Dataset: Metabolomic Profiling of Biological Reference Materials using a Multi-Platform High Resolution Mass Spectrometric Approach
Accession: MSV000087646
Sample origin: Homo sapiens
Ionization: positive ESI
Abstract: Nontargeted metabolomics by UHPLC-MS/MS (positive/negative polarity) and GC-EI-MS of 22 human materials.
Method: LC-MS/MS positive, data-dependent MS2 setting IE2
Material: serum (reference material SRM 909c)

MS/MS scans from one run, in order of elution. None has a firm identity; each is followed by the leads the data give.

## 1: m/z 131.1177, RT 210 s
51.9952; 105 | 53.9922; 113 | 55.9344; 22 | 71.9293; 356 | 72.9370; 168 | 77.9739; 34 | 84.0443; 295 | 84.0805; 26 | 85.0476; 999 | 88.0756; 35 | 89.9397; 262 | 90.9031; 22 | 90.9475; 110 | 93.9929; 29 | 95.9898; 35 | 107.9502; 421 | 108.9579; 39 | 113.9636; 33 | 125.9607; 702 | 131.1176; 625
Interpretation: Best ion formula, uncertain: C6H15N2O+. Some main peaks are unassigned, so the spectrum may be mixed.

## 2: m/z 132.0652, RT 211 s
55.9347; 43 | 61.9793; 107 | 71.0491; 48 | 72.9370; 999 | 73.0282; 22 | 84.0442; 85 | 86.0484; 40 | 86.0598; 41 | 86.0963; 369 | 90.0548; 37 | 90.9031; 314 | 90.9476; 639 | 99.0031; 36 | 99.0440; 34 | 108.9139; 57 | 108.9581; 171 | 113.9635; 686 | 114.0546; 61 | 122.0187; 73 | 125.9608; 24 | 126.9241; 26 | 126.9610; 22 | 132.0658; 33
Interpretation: Best ion formula, uncertain: C5H10NO3+. Some main peaks are unassigned, so the spectrum may be mixed.

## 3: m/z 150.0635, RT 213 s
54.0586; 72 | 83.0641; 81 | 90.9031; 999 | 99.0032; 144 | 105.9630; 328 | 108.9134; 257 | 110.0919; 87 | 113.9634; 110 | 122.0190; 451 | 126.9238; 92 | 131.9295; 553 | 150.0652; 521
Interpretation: Best ion formula, uncertain: C5H9N3NaO+. This ion alone may not settle the call.

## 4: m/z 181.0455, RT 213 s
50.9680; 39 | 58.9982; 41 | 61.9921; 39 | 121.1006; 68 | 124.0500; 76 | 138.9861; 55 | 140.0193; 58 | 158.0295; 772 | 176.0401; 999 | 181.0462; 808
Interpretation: Unknown.

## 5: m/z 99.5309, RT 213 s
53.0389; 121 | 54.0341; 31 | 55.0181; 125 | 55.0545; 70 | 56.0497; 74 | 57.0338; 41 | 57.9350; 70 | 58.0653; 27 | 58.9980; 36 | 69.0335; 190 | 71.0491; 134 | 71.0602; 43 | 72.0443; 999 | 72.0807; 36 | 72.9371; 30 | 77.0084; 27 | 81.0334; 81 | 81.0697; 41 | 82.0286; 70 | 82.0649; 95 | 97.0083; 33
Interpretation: No annotation.

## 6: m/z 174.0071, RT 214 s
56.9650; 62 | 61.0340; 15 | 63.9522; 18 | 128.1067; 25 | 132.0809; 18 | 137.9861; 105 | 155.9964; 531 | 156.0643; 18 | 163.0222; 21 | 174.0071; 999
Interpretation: Mass differences fit H2O to 155.9964, 2 H2O to 137.9861.

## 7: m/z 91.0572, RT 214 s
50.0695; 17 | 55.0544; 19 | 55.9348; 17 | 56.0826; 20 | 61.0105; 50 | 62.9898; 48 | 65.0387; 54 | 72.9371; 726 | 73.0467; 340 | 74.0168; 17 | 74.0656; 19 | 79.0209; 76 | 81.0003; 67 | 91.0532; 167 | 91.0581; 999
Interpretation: Mass differences fit H2O to 73.0467.

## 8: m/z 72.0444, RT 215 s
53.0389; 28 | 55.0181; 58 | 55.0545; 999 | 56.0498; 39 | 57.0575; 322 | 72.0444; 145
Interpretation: Ion formula C3H6NO+; adduct and structure open. This scan alone may not settle the call. Some main peaks are unassigned, so the spectrum may be mixed.

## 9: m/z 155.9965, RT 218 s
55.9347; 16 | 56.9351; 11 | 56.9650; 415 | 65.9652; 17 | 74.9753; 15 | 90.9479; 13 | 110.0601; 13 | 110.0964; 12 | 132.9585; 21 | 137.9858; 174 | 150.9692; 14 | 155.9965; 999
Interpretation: Reads as inorganic or metal-containing ion. Estimated probability 0.80.

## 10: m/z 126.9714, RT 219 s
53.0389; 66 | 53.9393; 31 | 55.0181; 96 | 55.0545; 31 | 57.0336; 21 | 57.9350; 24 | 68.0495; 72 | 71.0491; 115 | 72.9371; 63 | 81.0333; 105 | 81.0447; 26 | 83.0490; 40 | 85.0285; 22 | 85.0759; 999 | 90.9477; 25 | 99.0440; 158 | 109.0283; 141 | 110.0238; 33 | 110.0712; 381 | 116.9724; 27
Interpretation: Not annotated.

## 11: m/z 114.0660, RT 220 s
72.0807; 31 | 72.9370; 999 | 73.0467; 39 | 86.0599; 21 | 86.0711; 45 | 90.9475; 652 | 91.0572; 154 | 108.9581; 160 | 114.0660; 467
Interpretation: Ion formula C4H8N3O+; adduct and structure open. This scan alone may not settle the call. Some main peaks are unassigned, so the spectrum may be mixed.

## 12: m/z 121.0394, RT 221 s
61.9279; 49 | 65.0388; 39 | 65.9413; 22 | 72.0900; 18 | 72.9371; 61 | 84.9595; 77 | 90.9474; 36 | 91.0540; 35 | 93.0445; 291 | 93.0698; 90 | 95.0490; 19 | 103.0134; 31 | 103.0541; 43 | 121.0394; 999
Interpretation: Ion formula C6H5N2O+; adduct and structure open.

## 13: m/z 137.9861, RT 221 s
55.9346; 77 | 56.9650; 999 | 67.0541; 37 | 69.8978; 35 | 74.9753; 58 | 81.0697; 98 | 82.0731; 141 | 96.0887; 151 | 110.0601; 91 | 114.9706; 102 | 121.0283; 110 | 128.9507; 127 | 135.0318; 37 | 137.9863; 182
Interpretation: Likely calcium adduct ion: CaC4H4NO2+. Estimated probability 0.54.

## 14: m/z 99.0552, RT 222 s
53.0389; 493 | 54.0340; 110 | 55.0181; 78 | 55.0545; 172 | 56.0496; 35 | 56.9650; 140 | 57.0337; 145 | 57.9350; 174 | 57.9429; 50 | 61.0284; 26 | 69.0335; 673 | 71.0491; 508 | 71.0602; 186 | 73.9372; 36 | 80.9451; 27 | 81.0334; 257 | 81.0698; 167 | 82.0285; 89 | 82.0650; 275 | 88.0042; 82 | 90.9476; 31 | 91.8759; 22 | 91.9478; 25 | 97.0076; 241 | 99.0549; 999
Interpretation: Ion formula C4H7N2O+; adduct and structure open.

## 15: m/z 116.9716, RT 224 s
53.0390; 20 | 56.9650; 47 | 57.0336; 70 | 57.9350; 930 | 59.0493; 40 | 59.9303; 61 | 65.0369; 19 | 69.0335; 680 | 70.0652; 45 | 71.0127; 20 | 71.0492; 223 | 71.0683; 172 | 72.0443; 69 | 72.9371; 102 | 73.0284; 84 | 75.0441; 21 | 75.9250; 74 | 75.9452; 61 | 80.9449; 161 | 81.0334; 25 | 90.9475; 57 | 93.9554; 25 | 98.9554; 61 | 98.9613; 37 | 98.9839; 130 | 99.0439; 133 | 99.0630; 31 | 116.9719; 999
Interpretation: Reads as inorganic or metal-containing ion. This scan alone may not settle the call. Estimated probability 0.78.

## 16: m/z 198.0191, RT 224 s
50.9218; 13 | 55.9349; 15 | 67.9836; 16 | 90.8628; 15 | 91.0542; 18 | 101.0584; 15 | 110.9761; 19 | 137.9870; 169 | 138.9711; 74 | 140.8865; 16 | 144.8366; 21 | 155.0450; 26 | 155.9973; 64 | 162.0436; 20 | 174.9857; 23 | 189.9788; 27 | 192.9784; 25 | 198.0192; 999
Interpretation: Mass differences fit HCl to 162.0436.

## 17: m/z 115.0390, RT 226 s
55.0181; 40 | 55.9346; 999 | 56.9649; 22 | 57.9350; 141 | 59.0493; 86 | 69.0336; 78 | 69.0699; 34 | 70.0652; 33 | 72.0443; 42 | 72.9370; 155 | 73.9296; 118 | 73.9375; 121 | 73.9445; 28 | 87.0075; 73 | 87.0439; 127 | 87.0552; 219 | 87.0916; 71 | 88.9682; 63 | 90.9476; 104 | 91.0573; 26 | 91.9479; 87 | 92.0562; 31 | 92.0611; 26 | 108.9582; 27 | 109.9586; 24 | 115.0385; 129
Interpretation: Ion formula C5H7O3+; adduct and structure open. This scan alone may not settle the call. Some main peaks are unassigned, so the spectrum may be mixed.

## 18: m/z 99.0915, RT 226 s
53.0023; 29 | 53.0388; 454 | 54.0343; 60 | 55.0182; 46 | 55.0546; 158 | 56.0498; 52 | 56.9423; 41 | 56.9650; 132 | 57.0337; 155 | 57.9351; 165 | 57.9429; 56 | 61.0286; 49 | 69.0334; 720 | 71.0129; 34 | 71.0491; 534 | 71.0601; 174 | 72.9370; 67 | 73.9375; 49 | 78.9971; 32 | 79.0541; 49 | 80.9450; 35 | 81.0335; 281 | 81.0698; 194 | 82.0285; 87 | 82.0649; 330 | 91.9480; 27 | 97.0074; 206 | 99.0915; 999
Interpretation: Likely formula C5H10N2 ([M+H]+, ion C5H11N2+).

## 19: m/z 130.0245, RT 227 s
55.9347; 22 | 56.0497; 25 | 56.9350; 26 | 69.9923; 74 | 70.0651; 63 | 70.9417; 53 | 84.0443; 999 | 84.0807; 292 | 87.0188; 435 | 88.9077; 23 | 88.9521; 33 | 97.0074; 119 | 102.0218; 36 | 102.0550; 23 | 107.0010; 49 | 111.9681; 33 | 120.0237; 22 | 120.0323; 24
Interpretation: Ion formula C3H4N3O3+; adduct and structure open. Possibly formed in the source. Some main peaks are unassigned, so the spectrum may be mixed.
